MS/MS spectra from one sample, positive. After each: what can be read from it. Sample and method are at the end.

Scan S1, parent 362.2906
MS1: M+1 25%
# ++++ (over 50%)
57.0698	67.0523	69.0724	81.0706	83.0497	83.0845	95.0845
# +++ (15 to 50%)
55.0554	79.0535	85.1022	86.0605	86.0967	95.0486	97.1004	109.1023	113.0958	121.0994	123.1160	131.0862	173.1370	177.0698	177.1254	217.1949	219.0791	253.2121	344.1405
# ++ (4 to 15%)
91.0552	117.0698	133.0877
Ion formula probably C19H40NO5+. Confidence 0.57. RT = 88 s Collision energy 20.
Fragment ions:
  55.0554 = C4H7+
  57.0698 = C4H9+
  67.0523 = C5H7+
  79.0535 = C6H7+
  81.0706 = C6H9+
  83.0497 = C5H7O+
  83.0845 = C6H11+
  85.1022 = C6H13+
  91.0552 = C7H7+
  95.0486 = C6H7O+
  95.0845 = C7H11+
  97.1004 = C7H13+
  109.1023 = C8H13+
  113.0958 = C7H13O+
  117.0698 = C9H9+
  121.0994 = C9H13+
  123.1160 = C9H15+
  131.0862 = C10H11+
  177.1254 = C12H17O+
  217.1949 = C16H25+

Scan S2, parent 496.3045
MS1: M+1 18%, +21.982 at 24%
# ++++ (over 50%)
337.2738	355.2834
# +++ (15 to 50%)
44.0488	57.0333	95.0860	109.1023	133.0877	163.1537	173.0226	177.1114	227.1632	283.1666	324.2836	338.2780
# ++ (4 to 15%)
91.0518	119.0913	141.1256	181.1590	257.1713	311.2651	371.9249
Likely the lipid PE 18:0 (C23H46NO8P, [M+H]+). Confidence 0.74. RT = 89 s Collision energy 20.
Fragment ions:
  44.0488 = C2H6N+
  57.0333 = C3H5O+
  95.0860 = C7H11+
  109.1023 = C8H13+
  141.1256 = C9H17O+
  177.1114 = C8H17O4+
  181.1590 = C12H21O+
  227.1632 = C13H23O3+
  257.1713 = C14H25O4+
  283.1666 = C12H28O5P+
  337.2738 = C21H37O3+
  355.2834 = C21H39O4+

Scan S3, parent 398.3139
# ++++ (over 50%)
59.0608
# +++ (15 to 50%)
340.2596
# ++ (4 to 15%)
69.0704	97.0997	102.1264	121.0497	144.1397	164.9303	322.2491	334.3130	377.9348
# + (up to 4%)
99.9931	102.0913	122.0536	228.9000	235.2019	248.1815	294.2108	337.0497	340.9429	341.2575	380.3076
Low-mass fragments fit 144.1397 C8H18NO+, 102.1264 C6H16N+, 97.0997 C7H13+, 69.0704 C5H9+, 59.0608 C2H7N2+. RT = 90 s Collision energy 20.

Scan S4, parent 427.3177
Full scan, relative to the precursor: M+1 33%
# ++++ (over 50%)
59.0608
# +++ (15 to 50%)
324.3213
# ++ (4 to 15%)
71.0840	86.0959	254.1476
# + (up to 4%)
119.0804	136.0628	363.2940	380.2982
Low-mass fragments fit 86.0959 C5H12N+, 71.0840 C5H11+, 59.0608 C2H7N2+. RT = 92 s Collision energy 20.

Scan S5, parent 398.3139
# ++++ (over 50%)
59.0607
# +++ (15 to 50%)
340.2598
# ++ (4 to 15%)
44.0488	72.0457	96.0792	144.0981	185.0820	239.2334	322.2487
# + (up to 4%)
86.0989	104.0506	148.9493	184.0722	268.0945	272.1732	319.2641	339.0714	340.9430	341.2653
Low-mass fragments fit 72.0457 C3H6NO+, 59.0607 C2H7N2+. Tentative formulas, best first: C20H40N5O3+ (score 0.18, explains 79%). RT = 94 s Collision energy 20.

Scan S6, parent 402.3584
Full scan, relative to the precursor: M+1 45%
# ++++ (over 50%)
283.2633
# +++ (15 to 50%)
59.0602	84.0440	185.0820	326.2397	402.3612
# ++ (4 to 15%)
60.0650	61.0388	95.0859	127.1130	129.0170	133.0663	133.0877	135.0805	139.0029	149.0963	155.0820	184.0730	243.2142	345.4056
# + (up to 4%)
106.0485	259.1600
Ion formula probably C23H48NO4+. The call may need more than this one scan. Confidence 0.69. RT = 94 s Collision energy 20.
Fragment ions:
  84.0440 = C4H6NO+
  95.0859 = C7H11+
  127.1130 = C8H15O+
  133.0663 = C9H9O+
  135.0805 = C9H11O+
  149.0963 = C10H13O+
  283.2633 = C18H35O2+
  402.3612 = C23H48NO4+ precursor

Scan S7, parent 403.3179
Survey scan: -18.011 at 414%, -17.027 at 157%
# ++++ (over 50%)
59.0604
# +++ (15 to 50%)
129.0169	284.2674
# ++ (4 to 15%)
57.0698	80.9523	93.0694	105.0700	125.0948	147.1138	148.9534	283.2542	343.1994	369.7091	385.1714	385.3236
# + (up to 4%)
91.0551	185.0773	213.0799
Low-mass fragments fit 59.0604 C2H7N2+, 57.0698 C4H9+. Tentative formulas, best first: C21H43N2O5+ (score 0.23, explains 65%). RT = 97 s Collision energy 20.

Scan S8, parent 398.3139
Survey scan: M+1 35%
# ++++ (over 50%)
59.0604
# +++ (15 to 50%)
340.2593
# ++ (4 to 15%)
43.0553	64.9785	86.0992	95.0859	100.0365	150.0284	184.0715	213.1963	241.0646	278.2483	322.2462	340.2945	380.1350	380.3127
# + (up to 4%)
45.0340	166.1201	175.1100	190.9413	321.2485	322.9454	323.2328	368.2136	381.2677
Low-mass fragments fit 59.0604 C2H7N2+, 43.0553 C3H7+. Tentative formulas, best first: C20H40N5O3+ (score 0.15, explains 77%). RT = 99 s Collision energy 20.

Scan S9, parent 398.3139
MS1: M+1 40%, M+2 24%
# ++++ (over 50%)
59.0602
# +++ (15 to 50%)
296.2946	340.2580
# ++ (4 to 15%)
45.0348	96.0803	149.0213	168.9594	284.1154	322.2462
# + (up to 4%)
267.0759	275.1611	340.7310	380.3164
Low-mass fragments fit 59.0602 C2H7N2+, 45.0348 C2H5O+. Tentative formulas, best first: C20H40N5O3+ (score 0.36, explains 73%). RT = 103 s Collision energy 20.

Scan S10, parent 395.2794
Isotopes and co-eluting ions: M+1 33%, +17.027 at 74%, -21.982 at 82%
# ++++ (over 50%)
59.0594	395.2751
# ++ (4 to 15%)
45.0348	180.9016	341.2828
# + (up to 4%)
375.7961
Low-mass fragments fit 59.0594 C2H7N2+, 45.0348 C2H5O+. RT = 105 s Collision energy 20.

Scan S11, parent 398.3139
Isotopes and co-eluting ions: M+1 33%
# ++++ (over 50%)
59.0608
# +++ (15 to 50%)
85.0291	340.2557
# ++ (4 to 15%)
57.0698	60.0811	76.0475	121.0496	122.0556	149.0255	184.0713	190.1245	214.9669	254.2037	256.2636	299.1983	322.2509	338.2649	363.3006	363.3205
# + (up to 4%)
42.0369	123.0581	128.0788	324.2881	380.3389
Low-mass fragments fit 85.0291 C4H5O2+, 60.0811 C3H10N+, 59.0608 C2H7N2+, 57.0698 C4H9+. Commonly read as 85.0291 (the acylcarnitine marker), though other structures fit. Tentative formulas, best first: C20H40N5O3+ (score 0.13, explains 81%). RT = 111 s Collision energy 20.

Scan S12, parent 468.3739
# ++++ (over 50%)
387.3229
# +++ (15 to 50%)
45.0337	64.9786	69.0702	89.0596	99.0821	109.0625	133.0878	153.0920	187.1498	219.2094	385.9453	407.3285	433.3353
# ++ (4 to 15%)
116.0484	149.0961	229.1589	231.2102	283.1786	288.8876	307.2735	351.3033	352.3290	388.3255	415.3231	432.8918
Mass differences fit H2O + NH3 to 433.3353. Low-mass fragments fit 99.0821 C6H11O+, 89.0596 C4H9O2+, 69.0702 C5H9+, 45.0337 C2H5O+. Commonly read as 89.0596 (polyethylene glycol unit), though other structures fit. RT = 114 s Collision energy 20.

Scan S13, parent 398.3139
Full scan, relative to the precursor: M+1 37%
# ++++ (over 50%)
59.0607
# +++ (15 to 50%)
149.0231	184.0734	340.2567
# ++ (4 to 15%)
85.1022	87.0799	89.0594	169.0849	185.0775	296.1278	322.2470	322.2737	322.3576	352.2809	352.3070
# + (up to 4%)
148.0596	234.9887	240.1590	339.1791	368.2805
Mass differences fit CH2O2 to 352.3070. Low-mass fragments fit 85.1022 C6H13+, 59.0607 C2H7N2+. Tentative formulas, best first: C20H40N5O3+ (score 0.44, explains 88%). RT = 115 s Collision energy 20.

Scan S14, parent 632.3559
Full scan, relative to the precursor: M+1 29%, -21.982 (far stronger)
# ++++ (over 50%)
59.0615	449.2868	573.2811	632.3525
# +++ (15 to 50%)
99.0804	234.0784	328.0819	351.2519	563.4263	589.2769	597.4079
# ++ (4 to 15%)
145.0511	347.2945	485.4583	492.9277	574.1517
Likely the lipid PC 21:1;O2 (C29H56NO10P, [M+Na]+). A better scan would help confirm this. Confidence 0.77. RT = 115 s Collision energy 20.
Fragment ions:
  99.0804 = C6H11O+
  145.0511 = C6H9O4+
  573.2811 = C26H47NaO10P+ loss of C3H9N
  632.3525 = C29H56NNaO10P+ precursor

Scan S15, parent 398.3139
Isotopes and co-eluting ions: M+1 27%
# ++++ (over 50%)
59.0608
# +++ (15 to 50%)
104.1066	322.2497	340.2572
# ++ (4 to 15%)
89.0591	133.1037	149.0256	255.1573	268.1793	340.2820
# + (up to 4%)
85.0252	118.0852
Low-mass fragments fit 104.1066 C5H14NO+, 89.0591 C4H9O2+, 59.0608 C2H7N2+. Commonly read as 104.1066 (choline), though other structures fit. Tentative formulas, best first: C20H40N5O3+ (score 0.34, explains 94%). RT = 118 s Collision energy 20.

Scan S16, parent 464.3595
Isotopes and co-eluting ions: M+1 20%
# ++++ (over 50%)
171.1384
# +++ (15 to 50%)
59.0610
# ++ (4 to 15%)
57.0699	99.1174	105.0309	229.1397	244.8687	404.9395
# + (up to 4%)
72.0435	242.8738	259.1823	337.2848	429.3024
Ion formula probably C24H50NO7+. The call may need more than this one scan. Confidence 0.68. RT = 121 s Collision energy 20.
Fragment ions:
  57.0699 = C4H9+
  99.1174 = C7H15+
  171.1384 = C10H19O2+
Candidates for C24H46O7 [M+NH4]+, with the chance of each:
  Tetraethylene glycol di(2-ethylhexanoate), CCCCC(CC)C(=O)OCCOCCOCCOCCOC(=O)C(CC)CCCC, p=0.42
  2-[2-[2-(2-octanoyloxyethoxy)ethoxy]ethoxy]ethyl octanoate, CCCCCCCC(=O)OCCOCCOCCOCCOC(=O)CCCCCCC, p=0.03
  none of these, p=0.55

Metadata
Source given for the study: Mesocricetus auratus
Acquired on: Agilent 6545 QTOF
Study design: Untargeted lipidomics of Syrian hamster brain across hibernation stages: torpor, arousal and euthermic control. The study uses iterative MS/MS to annotate brain lipids and re-identify a methylated lysophosphatidic acid that increases in torpor.
Sample: chromatography: Reversed phase; Agilent InfinityLab Poroshell 120 EC-C18 (100 x 3mm,2.7um); material: Brain
Dataset: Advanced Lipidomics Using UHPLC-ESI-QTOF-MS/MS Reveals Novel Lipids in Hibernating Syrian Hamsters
